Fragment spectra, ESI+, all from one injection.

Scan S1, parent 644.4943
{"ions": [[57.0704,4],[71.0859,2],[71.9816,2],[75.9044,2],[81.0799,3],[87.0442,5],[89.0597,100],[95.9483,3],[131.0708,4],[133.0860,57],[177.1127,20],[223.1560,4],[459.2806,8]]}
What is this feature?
C32H70NO11+; most likely C32H66O11 as [M+NH4]+. No structure assigned. Class: Organooxygen compounds. It comes off at 398 s.
Ranked candidates for C32H66O11 [M+NH4]+: 0.37 CCCCCCCCCCCCOCCOCCOCCOCCOCCOCCOCCOCCOCCOCCO; 0.06 CC(C)CC(C)CC(CC(C)C)OCCOCCOCCOCCOCCOCCOCCOCCOCCOCCO; 0.04 CCCCCCCCCCC(C)OCCOCCOCCOCCOCCOCCOCCOCCOCCOCCO (in silico); 0.53 none of these
Peaks: 87.0442: C4H7O2+; 89.0597: C4H9O2+; 133.0860: C6H13O3+; 177.1127: C8H17O4+; 459.2806: C20H43O11+

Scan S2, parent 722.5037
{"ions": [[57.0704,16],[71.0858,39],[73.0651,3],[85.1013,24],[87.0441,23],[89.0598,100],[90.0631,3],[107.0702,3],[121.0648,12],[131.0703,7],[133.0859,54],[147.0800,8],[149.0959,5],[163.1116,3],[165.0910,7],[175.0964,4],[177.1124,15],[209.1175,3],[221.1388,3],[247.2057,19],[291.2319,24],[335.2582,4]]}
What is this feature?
Tentatively CCCCCCCCCc1ccc(OCCOCCOCCOCCOCCOCCOCCOCCOCCOCCOCCO)cc1 or a related isomer (C37H68O12, [M+NH4]+). Class: Phenol ethers. It comes off at 406 s.
Ranked candidates for C37H68O12 [M+NH4]+: 0.37 CCCCCCCCCc1ccc(OCCOCCOCCOCCOCCOCCOCCOCCOCCOCCOCCO)cc1; 0.11 CCCCCCC(C)(C)c1ccc(OCCOCCOCCOCCOCCOCCOCCOCCOCCOCCOCCO)cc1; 0.06 CCC(C)CCC(CC)c1ccc(OCCOCCOCCOCCOCCOCCOCCOCCOCCOCCOCCO)cc1; 0.46 none of these
Peaks: 57.0704: C4H9+; 71.0858: C5H11+; 85.1013: C6H13+; 87.0441: C4H7O2+; 89.0598: C4H9O2+; 121.0648: C8H9O+; 131.0703: C6H11O3+; 133.0859: C6H13O3+; 147.0800: C10H11O+; 149.0959: C10H13O+; 165.0910: C10H13O2+; 177.1124: C8H17O4+; 247.2057: C17H27O+; 291.2319: C19H31O2+

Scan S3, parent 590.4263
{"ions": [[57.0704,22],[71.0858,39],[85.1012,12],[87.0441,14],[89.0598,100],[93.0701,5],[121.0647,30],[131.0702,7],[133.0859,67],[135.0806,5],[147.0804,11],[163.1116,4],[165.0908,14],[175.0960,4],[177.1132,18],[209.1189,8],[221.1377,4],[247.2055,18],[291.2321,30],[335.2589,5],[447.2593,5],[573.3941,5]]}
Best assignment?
Tentatively CCCCCCCCCc1ccc(OCCOCCOCCOCCOCCOCCOCCOCCO)cc1 or a related isomer (C31H56O9, [M+NH4]+). Class: Phenol ethers. It comes off at 405 s.
Ranked candidates for C31H56O9 [M+NH4]+: 0.30 CCCCCCCCCc1ccc(OCCOCCOCCOCCOCCOCCOCCOCCO)cc1; 0.20 CCCCCCC(C)(C)c1ccc(OCCOCCOCCOCCOCCOCCOCCOCCO)cc1; 0.50 none of these
Peaks: 57.0704: C4H9+; 71.0858: C5H11+; 85.1012: C6H13+; 87.0441: C4H7O2+; 93.0701: C7H9+; 121.0647: C8H9O+; 131.0702: C6H11O3+; 135.0806: C9H11O+; 147.0804: C10H11O+; 163.1116: C11H15O+; 165.0908: C10H13O2+; 247.2055: C17H27O+; 291.2321: C19H31O2+; 447.2593: C22H39O9+

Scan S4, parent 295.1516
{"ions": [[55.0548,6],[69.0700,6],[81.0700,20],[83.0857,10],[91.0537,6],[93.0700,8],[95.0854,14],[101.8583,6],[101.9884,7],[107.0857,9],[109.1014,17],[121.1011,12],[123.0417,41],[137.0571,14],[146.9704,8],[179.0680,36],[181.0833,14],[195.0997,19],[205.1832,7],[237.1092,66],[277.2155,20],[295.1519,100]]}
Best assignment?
C14H24NaO5+; most likely C14H24O5 as [M+Na]+. No structure assigned. It comes off at 382 s.
Peaks: 55.0548: C4H7+; 69.0700: C5H9+; 81.0700: C6H9+; 83.0857: C6H11+; 91.0537: C7H7+; 93.0700: C7H9+; 95.0854: C7H11+; 107.0857: C8H11+; 109.1014: C8H13+; 121.1011: C9H13+; 123.0417: C5H8NaO2+; 137.0571: C6H10NaO2+; 179.0680: C8H12NaO3+; 181.0833: C8H14NaO3+; 195.0997: C9H16NaO3+; 237.1092: C11H18NaO4+ loss of C3H6O; 295.1519: C14H24NaO5+ precursor

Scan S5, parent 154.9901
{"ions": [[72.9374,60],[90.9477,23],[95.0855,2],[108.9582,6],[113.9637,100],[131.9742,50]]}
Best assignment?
Reads as inorganic or metal-containing ion. It comes off at 384 s.

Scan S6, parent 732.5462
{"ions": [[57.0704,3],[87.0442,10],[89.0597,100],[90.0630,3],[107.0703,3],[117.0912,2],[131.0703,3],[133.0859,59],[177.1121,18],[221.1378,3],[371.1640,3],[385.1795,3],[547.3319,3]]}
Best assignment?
Tentatively CCCCCCCCCCCCOCCOCCOCCOCCOCCOCCOCCOCCOCCOCCOCCOCCO or a related isomer (C36H74O13, [M+NH4]+). It comes off at 396 s.
Ranked candidates for C36H74O13 [M+NH4]+: 0.53 CCCCCCCCCCCCOCCOCCOCCOCCOCCOCCOCCOCCOCCOCCOCCOCCO; 0.47 none of these
Peaks: 87.0442: C4H7O2+; 89.0597: C4H9O2+; 133.0859: C6H13O3+; 177.1121: C8H17O4+

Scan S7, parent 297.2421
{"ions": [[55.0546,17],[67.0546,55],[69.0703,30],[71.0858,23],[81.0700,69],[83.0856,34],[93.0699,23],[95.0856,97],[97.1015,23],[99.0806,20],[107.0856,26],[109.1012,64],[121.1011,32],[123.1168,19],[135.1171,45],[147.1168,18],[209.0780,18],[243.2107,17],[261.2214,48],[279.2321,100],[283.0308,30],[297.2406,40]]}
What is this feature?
A weak lead: FA 18:1;O2, C18H34O4, [M+H-H2O]+. It comes off at 402 s.
Peaks: 55.0546: C4H7+; 67.0546: C5H7+; 69.0703: C5H9+; 71.0858: C5H11+; 81.0700: C6H9+; 83.0856: C6H11+; 93.0699: C7H9+; 95.0856: C7H11+; 97.1015: C7H13+; 99.0806: C6H11O+; 107.0856: C8H11+; 109.1012: C8H13+; 121.1011: C9H13+; 123.1168: C9H15+; 135.1171: C10H15+; 147.1168: C11H15+; 243.2107: C18H27+ loss of 3 H2O; 261.2214: C18H29O+ loss of 2 H2O; 279.2321: C18H31O2+ loss of H2O; 297.2406: C18H33O3+ precursor

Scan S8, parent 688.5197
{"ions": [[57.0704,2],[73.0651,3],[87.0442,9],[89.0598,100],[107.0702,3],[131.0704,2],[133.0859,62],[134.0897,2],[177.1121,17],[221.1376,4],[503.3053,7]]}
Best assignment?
C34H74NO12+; most likely C34H70O12 as [M+NH4]+. No structure assigned. Class: Organooxygen compounds. It comes off at 397 s.
Ranked candidates for C34H70O12 [M+NH4]+: 0.36 CCCCCCCCCCCCOCCOCCOCCOCCOCCOCCOCCOCCOCCOCCOCCO; 0.04 CCCCCCCCCCC(C)OCCOCCOCCOCCOCCOCCOCCOCCOCCOCCOCCO (in silico); 0.60 none of these
Peaks: 87.0442: C4H7O2+; 89.0598: C4H9O2+; 133.0859: C6H13O3+; 177.1121: C8H17O4+; 503.3053: C22H47O12+

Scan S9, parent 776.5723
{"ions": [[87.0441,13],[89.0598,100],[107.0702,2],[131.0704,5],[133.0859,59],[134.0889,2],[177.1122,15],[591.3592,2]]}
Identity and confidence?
Best ion formula, uncertain: C38H82NO14+. Class: Organooxygen compounds. It comes off at 396 s.
Ranked candidates for C38H78O14 [M+NH4]+: 0.42 CCCCCCCCCCCCOCCOCCOCCOCCOCCOCCOCCOCCOCCOCCOCCOCCOCCO; 0.58 none of these
Peaks: 87.0441: C4H7O2+; 89.0598: C4H9O2+; 131.0704: C6H11O3+; 133.0859: C6H13O3+; 177.1122: C8H17O4+

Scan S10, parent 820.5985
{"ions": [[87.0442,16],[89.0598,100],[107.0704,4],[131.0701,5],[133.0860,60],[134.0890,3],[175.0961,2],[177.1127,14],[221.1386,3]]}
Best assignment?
Best ion formula, uncertain: C40H86NO15+. It comes off at 395 s.
Ranked candidates for C40H82O15 [M+NH4]+: 0.50 CCCCCCCCCCCCOCCOCCOCCOCCOCCOCCOCCOCCOCCOCCOCCOCCOCCOCCO; 0.50 none of these
Peaks: 87.0442: C4H7O2+; 89.0598: C4H9O2+; 131.0701: C6H11O3+; 133.0860: C6H13O3+; 177.1127: C8H17O4+

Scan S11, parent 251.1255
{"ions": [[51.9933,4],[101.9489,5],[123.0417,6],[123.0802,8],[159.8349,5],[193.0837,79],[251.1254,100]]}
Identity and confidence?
C12H20NaO4+; most likely C12H20O4 as [M+Na]+. No structure assigned. It comes off at 385 s.
Peaks: 123.0417: C5H8NaO2+; 123.0802: C8H11O+; 193.0837: C9H14NaO3+ loss of C3H6O; 251.1254: C12H20NaO4+ precursor

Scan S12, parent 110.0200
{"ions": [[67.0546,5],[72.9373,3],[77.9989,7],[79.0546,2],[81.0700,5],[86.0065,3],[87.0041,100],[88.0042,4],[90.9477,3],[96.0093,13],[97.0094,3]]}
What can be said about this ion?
Formula: undetermined. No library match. It comes off at 398 s.

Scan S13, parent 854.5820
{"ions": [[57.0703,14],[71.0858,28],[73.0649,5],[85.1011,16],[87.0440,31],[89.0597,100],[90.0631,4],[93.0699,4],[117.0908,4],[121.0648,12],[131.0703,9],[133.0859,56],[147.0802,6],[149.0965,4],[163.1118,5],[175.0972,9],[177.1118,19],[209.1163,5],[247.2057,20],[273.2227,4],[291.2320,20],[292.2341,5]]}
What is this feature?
Tentatively CCCCCCCCCc1ccc(OCCOCCOCCOCCOCCOCCOCCOCCOCCOCCOCCOCCOCCOCCO)cc1 or a related isomer (C43H80O15, [M+NH4]+). Class: Phenol ethers. It comes off at 405 s.
Ranked candidates for C43H80O15 [M+NH4]+: 0.33 CCCCCCCCCc1ccc(OCCOCCOCCOCCOCCOCCOCCOCCOCCOCCOCCOCCOCCOCCO)cc1; 0.06 CCC(C)CCC(CC)c1ccc(OCCOCCOCCOCCOCCOCCOCCOCCOCCOCCOCCOCCOCCOCCO)cc1; 0.04 CCCCCCC(C)(C)c1ccc(OCCOCCOCCOCCOCCOCCOCCOCCOCCOCCOCCOCCOCCOCCO)cc1; 0.57 none of these
Peaks: 57.0703: C4H9+; 71.0858: C5H11+; 73.0649: C4H9O+; 85.1011: C6H13+; 87.0440: C4H7O2+; 89.0597: C4H9O2+; 121.0648: C8H9O+; 131.0703: C6H11O3+; 133.0859: C6H13O3+; 147.0802: C10H11O+; 163.1118: C11H15O+; 175.0972: C8H15O4+; 177.1118: C8H17O4+; 209.1163: C12H17O3+; 247.2057: C17H27O+; 291.2320: C19H31O2+

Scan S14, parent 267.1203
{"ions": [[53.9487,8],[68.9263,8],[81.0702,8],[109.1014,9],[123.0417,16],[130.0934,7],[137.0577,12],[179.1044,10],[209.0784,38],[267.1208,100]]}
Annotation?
Best ion formula, uncertain: C12H20NaO5+. It comes off at 381 s.
Ranked candidates for C12H20O5 [M+Na]+: 0.14 diethyl 2-butyl-3-oxobutanedioate, CCCCC(C(=O)OCC)C(=O)C(=O)OCC; 0.06 COC(=O)CC1OC(C)(C)OC(C(C)=O)C1C; 0.80 none of these
Peaks: 81.0702: C6H9+; 109.1014: C8H13+; 123.0417: C5H8NaO2+; 137.0577: C6H10NaO2+; 179.1044: C9H16NaO2+ loss of C3H4O3; 209.0784: C9H14NaO4+ loss of C3H6O; 267.1208: C12H20NaO5+ precursor

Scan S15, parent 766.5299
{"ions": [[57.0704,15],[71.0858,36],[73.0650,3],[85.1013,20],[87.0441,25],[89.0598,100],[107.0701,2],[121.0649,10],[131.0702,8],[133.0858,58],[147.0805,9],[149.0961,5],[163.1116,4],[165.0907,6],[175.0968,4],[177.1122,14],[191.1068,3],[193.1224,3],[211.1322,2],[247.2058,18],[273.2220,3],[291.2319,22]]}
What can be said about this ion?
Tentatively CCCCCCCCCc1ccc(OCCOCCOCCOCCOCCOCCOCCOCCOCCOCCOCCOCCO)cc1 or a related isomer (C39H72O13, [M+NH4]+). It comes off at 406 s.
Ranked candidates for C39H72O13 [M+NH4]+: 0.33 CCCCCCCCCc1ccc(OCCOCCOCCOCCOCCOCCOCCOCCOCCOCCOCCOCCO)cc1; 0.04 CCCCCCC(C)(C)c1ccc(OCCOCCOCCOCCOCCOCCOCCOCCOCCOCCOCCOCCO)cc1; 0.63 none of these
Peaks: 57.0704: C4H9+; 71.0858: C5H11+; 85.1013: C6H13+; 87.0441: C4H7O2+; 89.0598: C4H9O2+; 121.0649: C8H9O+; 131.0702: C6H11O3+; 133.0858: C6H13O3+; 147.0805: C10H11O+; 149.0961: C10H13O+; 165.0907: C10H13O2+; 175.0968: C8H15O4+; 177.1122: C8H17O4+; 247.2058: C17H27O+; 291.2319: C19H31O2+

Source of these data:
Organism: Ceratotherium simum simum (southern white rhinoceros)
MS platform: Q Exactive
Study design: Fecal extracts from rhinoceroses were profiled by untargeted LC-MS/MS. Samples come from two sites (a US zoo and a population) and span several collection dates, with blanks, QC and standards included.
Extract: methanol-water (1:1)
Material: feces
Health: healthy
Latitude and longitude as deposited: 32.88 N, 117.23 W
Method: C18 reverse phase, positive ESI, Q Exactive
Setting: zoo
Sex: female
Study: SD Zoo - Rhino fecal samples 2019
Repository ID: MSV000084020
